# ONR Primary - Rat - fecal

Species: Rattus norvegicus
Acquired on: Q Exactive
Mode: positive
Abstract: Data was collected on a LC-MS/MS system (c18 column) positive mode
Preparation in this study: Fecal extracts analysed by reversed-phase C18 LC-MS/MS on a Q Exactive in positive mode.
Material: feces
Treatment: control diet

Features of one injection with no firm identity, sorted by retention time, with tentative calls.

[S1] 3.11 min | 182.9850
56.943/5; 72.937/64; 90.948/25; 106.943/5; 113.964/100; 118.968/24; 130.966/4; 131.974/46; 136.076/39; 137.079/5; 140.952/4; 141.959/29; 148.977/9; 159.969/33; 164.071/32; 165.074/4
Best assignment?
Reads as inorganic or metal-containing ion.

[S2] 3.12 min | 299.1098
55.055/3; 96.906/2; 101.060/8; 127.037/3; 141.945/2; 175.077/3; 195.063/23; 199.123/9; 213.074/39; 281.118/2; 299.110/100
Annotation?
Tentatively 3R-[3R-(3R-Hydroxybutyryloxy)-butyryloxy)buteric acid, CC(O)CC(=O)OC(C)CC(=O)OC(C)CC(=O)O (C12H20O7, [M+Na]+).
Possible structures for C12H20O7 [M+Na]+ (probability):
3R-[3R-(3R-Hydroxybutyryloxy)-butyryloxy)buteric acid, CC(O)CC(=O)OC(C)CC(=O)OC(C)CC(=O)O (0.68)
something else (0.32)
Fragment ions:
55.055 C4H7+
101.060 C5H9O2+
127.037 C4H8NaO3+
195.063 C8H12NaO4+
213.074 C8H14NaO5+ (loss of C4H6O2)
299.110 C12H20NaO7+ (precursor)

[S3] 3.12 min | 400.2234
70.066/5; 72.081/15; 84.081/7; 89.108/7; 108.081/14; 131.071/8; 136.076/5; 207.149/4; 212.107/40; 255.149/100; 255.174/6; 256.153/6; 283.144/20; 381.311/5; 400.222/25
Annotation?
Tentative formulas, best first: C22H30N3O4+, score 0.39. Fragments with one fitting formula: 131.071 C6H11O3+, 108.081 C7H10N+, 89.108 C4H13N2+, 84.081 C5H10N+, 72.081 C4H10N+.

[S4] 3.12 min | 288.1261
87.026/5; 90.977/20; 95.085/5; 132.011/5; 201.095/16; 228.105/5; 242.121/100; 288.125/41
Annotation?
Tentative composition C13H22NO4S+.
Fragment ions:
87.026 C4H7S+
95.085 C7H11+
132.011 C4H6NO2S+
201.095 C10H17O2S+ (loss of C3H5NO2)
228.105 C11H18NO2S+ (loss of C2H4O2)
242.121 C12H20NO2S+ (loss of CH2O2)
288.125 C13H22NO4S+ (precursor)

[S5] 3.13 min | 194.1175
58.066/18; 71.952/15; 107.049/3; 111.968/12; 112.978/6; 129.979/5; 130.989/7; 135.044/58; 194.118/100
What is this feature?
Likely formula C11H16NO2 ([M]+, ion C11H16NO2+).
Possible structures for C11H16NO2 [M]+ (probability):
(4-carboxyphenyl)methyl-trimethylazanium, C[N+](C)(C)Cc1ccc(C(=O)O)cc1 (0.48)
(3-carboxyphenyl)methyl-trimethylazanium, C[N+](C)(C)Cc1cccc(C(=O)O)c1 (0.03)
something else (0.49)
Fragment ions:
58.066 C3H8N+
107.049 C7H7O+ (loss of C4H9NO)
135.044 C8H7O2+ (loss of C3H9N)
194.118 C11H16NO2+ (precursor)

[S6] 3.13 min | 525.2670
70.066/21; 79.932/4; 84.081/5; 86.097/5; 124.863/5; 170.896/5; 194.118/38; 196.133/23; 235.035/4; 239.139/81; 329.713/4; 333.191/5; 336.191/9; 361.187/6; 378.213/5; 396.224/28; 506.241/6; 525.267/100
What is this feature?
Neutral losses: C5H7NO3 to 396.224. Fragments with one fitting formula: 86.097 C5H12N+, 84.081 C5H10N+, 70.066 C4H8N+.

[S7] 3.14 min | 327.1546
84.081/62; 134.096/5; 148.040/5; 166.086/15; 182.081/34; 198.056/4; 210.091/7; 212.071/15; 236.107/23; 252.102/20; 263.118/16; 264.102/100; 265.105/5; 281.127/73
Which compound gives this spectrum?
Tentative composition C15H23N2O6+. This ion alone may not settle the call.
Fragment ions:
84.081 C5H10N+
134.096 C9H12N+
148.040 C8H6NO2+
166.086 C9H12NO2+
182.081 C9H12NO3+
198.056 C12H8NO2+
210.091 C14H12NO+
212.071 C13H10NO2+
281.127 C14H19NO5+•

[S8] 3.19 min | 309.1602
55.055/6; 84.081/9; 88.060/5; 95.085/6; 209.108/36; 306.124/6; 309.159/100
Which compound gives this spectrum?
Tentative formulas, best first: C19H21N2O2+, score 0.37. Fragments with one fitting formula: 95.085 C7H11+, 84.081 C5H10N+, 55.055 C4H7+.

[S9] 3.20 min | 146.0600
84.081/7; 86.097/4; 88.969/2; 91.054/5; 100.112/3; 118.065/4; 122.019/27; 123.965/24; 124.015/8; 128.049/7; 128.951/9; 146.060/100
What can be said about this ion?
Composition C9H8NO+; not identified further.

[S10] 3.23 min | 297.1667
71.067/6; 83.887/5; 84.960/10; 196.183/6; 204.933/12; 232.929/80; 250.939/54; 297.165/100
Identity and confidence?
Reads as inorganic or metal-containing ion.

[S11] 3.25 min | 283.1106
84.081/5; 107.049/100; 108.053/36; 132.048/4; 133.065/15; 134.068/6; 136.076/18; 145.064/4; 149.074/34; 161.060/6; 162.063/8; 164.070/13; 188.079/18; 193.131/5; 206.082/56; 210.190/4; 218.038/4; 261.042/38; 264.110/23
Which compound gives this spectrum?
Likely formula C13H18N2O3S ([M+H]+, ion C13H19N2O3S+). Likely class: Carboxylic acids and derivatives. A better scan would help confirm this.
Possible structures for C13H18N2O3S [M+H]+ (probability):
O=C(CCNC(=O)Cc1ccc(O)cc1)NCCS (in silico) (0.15)
something else (0.85)
Fragment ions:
84.081 C5H10N+
107.049 C7H7O+
132.048 C5H10NOS+
133.065 C9H9O+
136.076 C8H10NO+
149.074 C5H13N2OS+
161.060 C10H9O2+
164.070 C9H10NO2+
206.082 C11H12NO3+ (loss of C2H7NS)

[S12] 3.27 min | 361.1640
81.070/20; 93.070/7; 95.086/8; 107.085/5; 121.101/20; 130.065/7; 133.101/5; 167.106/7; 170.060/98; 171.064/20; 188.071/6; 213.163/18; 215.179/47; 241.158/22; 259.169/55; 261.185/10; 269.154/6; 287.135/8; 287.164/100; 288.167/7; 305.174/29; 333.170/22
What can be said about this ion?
Likely formula C20H24O6 ([M+H]+, ion C20H25O6+). A better scan would help confirm this.
Fragment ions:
81.070 C6H9+
93.070 C7H9+
95.086 C7H11+
107.085 C8H11+
121.101 C9H13+
133.101 C10H13+
167.106 C10H15O2+
213.163 C16H21+
215.179 C16H23+
241.158 C17H21O+
259.169 C17H23O2+
261.185 C17H25O2+ (loss of C3O4)
269.154 C18H21O2+ (loss of C2H4O4)
287.164 C18H23O3+ (loss of C2H2O3)
305.174 C18H25O4+ (loss of C2O2)
333.170 C19H25O5+ (loss of CO)

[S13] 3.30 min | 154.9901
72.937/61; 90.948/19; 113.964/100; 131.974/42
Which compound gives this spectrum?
Reads as inorganic or metal-containing ion.

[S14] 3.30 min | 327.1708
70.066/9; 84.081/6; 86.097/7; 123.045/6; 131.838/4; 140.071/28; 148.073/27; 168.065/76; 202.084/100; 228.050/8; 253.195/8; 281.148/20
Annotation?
Fragments with one fitting formula: 140.071 C7H10NO2+, 123.045 C7H7O2+, 86.097 C5H12N+, 84.081 C5H10N+, 70.066 C4H8N+.

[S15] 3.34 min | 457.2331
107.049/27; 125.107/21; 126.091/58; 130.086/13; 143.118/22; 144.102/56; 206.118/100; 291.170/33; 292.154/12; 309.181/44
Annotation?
Tentative composition C25H33N2O6+.
Possible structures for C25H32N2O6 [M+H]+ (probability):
O=C(O)CCCN(CCCNC(=O)CCc1ccc(O)cc1)C(=O)CCc1ccc(O)cc1 (in silico) (0.12)
something else (0.88)
Fragment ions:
107.049 C7H7O+
125.107 C7H13N2+
126.091 C7H12NO+
130.086 C6H12NO2+
143.118 C7H15N2O+
144.102 C7H14NO2+
206.118 C12H16NO2+
291.170 C16H23N2O3+
292.154 C16H22NO4+
309.181 C16H25N2O4+

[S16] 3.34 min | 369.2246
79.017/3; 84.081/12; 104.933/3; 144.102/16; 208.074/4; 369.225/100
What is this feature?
Fragments with one fitting formula: 144.102 C7H14NO2+, 84.081 C5H10N+.

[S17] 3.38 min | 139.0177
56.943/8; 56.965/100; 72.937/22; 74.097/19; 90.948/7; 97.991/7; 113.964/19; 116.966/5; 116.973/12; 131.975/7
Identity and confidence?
Reads as inorganic or metal-containing ion.

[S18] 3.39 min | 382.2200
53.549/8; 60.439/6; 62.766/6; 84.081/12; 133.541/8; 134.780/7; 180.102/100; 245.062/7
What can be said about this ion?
Tentative composition C20H32NO6+. A better scan would help confirm this.
Possible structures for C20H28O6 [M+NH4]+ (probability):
3b,8a-Dihydroxy-6b-angeloyloxy-7(11)-eremophilen-12,8-olide, CC=C(C)C(=O)OC1C2=C(C)C(=O)OC2(O)CC2CCC(O)C(C)C21C (0.17)
something else (0.83)
Fragment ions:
84.081 C5H10N+
180.102 C10H14NO2+

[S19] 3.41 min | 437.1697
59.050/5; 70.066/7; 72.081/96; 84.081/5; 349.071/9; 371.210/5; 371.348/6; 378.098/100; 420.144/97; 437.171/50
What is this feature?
Tentative composition C24H25N2O6+.
Fragment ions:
59.050 C3H7O+
70.066 C4H8N+
72.081 C4H10N+
84.081 C5H10N+
349.071 C20H13O6+ (loss of C4H12N2)
378.098 C21H16NO6+ (loss of C3H9N)
420.144 C24H22NO6+ (loss of NH3)
437.171 C24H25N2O6+ (precursor)

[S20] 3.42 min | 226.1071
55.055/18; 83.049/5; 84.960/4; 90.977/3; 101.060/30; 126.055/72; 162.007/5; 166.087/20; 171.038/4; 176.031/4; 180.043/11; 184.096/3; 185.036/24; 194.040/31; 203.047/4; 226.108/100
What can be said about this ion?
Tentative composition C11H16NO4+.
Possible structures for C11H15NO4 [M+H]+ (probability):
5-(3-hydroxy-2-methyl-4-oxo-1-pyridinyl)pentanoic acid, Cc1c(O)c(=O)ccn1CCCCC(=O)O (0.25)
something else (0.75)
Fragment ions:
55.055 C4H7+
83.049 C5H7O+
101.060 C5H9O2+
126.055 C6H8NO2+
166.087 C9H12NO2+ (loss of C2H4O2)
184.096 C9H14NO3+ (loss of C2H2O)
226.108 C11H16NO4+ (precursor)

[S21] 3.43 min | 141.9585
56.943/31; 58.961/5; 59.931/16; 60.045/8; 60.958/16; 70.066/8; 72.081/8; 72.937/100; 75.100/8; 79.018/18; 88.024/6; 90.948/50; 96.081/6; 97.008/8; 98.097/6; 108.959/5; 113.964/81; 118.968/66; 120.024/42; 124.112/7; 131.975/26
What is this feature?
Reads as inorganic or metal-containing ion.

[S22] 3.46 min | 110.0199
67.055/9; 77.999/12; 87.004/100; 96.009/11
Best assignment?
Likely magnesium adduct ion: MgC2H4N3O+. A better scan would help confirm this.
